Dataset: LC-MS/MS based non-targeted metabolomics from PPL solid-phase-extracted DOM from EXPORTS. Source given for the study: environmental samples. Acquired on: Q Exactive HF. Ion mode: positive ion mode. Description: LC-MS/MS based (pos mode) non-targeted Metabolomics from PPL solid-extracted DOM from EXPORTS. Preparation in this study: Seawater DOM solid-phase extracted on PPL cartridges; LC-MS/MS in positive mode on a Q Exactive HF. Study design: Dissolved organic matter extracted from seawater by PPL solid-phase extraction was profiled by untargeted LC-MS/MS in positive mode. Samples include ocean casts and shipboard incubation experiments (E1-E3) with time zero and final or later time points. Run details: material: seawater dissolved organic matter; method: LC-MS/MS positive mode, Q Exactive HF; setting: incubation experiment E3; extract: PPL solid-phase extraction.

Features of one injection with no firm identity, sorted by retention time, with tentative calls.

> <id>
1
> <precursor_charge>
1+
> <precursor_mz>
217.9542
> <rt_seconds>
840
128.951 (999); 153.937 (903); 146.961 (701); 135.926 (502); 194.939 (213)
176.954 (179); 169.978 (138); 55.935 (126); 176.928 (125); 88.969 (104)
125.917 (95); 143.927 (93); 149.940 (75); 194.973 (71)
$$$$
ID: Reads as inorganic or metal-containing ion.

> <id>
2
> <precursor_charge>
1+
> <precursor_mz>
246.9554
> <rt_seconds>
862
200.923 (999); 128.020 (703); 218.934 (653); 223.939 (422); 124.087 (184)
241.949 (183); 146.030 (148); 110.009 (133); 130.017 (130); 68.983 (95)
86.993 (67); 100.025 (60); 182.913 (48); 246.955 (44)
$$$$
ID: Reads as inorganic or metal-containing ion.

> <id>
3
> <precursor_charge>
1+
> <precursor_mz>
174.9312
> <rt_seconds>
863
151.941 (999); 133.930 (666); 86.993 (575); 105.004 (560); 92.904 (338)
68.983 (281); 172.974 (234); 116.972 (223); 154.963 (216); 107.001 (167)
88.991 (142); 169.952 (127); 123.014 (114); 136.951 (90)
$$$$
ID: Reads as inorganic or metal-containing ion.
